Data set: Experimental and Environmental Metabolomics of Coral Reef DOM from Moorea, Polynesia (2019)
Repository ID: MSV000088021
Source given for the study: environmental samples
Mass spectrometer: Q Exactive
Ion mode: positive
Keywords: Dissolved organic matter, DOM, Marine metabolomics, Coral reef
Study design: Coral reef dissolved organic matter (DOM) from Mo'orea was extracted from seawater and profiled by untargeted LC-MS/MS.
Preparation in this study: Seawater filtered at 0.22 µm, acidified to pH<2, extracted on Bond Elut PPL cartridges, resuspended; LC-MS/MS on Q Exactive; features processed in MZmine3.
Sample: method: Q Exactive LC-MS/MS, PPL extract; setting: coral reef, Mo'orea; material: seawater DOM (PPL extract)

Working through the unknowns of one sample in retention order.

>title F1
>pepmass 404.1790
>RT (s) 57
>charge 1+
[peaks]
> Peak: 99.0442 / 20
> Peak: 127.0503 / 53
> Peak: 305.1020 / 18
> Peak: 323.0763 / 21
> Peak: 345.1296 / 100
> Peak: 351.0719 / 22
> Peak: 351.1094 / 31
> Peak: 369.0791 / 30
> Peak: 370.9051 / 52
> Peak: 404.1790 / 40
Fragments with one fitting formula: 127.0503 C5H7N2O2+, 99.0442 C5H7O2+. Formula: undetermined. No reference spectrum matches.

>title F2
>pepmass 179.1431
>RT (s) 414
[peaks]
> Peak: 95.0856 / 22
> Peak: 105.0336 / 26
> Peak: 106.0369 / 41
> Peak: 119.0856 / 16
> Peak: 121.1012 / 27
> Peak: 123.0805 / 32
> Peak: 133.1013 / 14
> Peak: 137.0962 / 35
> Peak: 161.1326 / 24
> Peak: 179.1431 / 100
Ion formula C12H19O+; adduct and structure open. (p = 1.00).
Peaks:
179.1431 C12H19O+ precursor
161.1326 C12H17+ (loss of H2O)
137.0962 C9H13O+ (loss of C3H6)
133.1013 C10H13+ (loss of C2H6O)
123.0805 C8H11O+ (loss of C4H8)
121.1012 C9H13+ (loss of C3H6O)
119.0856 C9H11+ (loss of C3H8O)
95.0856 C7H11+ (loss of C5H8O)

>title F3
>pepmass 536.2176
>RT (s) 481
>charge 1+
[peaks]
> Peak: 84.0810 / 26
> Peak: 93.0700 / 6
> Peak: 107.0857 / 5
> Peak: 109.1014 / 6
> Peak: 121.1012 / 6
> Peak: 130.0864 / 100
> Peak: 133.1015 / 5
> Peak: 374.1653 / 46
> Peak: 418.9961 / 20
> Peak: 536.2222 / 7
Losses from the precursor: C6H10O5 to 374.1653. Fragments with one fitting formula: 133.1015 C10H13+, 130.0864 C6H12NO2+, 121.1012 C9H13+, 109.1014 C8H13+, 107.0857 C8H11+, 93.0700 C7H9+, 84.0810 C5H10N+. Commonly read as 84.0810 (lysine or pipecolate immonium), though other structures fit. Ranked ion formulas (unconfirmed): C19H38NO16+ 0.27. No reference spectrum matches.

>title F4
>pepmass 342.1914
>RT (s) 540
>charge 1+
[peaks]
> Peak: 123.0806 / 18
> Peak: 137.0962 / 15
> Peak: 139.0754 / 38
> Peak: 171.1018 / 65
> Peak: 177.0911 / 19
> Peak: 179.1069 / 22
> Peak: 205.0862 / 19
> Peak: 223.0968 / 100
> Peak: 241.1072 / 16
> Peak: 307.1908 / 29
C17H28NO6+; most likely C17H24O6 as [M+NH4]+. No structure assigned. (p = 0.88).
Peaks:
241.1072 C12H17O5+
223.0968 C12H15O4+
179.1069 C11H15O2+
177.0911 C11H13O2+
171.1018 C9H15O3+
139.0754 C8H11O2+
137.0962 C9H13O+
123.0806 C8H11O+

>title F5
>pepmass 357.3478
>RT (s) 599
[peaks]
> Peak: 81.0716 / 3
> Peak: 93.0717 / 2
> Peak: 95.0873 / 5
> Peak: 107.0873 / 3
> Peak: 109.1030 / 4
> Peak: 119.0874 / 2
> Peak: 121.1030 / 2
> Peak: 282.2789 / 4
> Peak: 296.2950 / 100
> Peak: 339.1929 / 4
Ranked ion formulas (unconfirmed): C21H45N2O2+ 0.14. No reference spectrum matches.

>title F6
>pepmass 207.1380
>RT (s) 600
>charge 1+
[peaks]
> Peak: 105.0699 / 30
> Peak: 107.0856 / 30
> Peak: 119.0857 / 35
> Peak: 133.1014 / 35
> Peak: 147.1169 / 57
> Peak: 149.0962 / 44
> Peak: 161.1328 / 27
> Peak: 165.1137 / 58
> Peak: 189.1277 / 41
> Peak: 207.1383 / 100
Ion formula C13H19O2+; adduct and structure open. (p = 1.00).
Peaks:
207.1383 C13H19O2+ precursor
189.1277 C13H17O+ (loss of H2O)
161.1328 C12H17+ (loss of CH2O2)
149.0962 C10H13O+ (loss of C3H6O)
147.1169 C11H15+ (loss of C2H4O2)
133.1014 C10H13+ (loss of C3H6O2)
119.0857 C9H11+ (loss of C4H8O2)
107.0856 C8H11+
105.0699 C8H9+

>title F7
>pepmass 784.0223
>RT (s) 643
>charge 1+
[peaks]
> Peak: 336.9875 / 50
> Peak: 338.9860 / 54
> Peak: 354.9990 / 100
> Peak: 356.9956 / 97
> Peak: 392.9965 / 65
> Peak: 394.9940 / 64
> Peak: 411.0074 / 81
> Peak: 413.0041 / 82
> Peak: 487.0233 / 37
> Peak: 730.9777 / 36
Formula: undetermined. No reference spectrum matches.

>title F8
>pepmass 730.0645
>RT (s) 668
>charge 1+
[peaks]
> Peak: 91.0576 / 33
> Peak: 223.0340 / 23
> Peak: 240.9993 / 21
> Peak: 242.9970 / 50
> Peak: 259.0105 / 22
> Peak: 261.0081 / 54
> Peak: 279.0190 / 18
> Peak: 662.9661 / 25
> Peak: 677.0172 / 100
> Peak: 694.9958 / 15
Formula: undetermined. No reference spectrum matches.

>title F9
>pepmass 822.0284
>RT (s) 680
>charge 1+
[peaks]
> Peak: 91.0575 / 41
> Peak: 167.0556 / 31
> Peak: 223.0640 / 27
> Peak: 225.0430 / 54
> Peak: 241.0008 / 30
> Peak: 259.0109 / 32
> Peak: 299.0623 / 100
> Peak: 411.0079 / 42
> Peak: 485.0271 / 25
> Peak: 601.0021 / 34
Reads as siloxane background ion. (p = 0.95)

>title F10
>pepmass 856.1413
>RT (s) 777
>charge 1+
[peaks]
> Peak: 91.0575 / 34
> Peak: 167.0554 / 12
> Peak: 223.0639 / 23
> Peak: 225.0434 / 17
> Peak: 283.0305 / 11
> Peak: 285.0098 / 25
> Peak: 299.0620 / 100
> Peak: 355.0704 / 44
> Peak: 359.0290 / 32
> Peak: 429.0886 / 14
Reads as siloxane background ion. (p = 0.95)

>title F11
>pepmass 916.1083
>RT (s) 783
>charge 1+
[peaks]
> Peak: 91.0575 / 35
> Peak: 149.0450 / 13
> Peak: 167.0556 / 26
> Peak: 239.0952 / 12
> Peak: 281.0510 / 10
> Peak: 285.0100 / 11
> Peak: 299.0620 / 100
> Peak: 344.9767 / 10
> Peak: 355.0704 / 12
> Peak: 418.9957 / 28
Reads as siloxane background ion. (p = 0.95)

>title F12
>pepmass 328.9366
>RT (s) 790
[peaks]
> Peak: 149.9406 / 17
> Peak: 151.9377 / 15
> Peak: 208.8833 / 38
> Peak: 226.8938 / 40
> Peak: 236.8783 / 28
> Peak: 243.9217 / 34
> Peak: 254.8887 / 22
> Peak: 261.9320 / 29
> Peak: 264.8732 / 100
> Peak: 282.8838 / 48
Reads as inorganic or metal-containing ion. (p = 0.80)
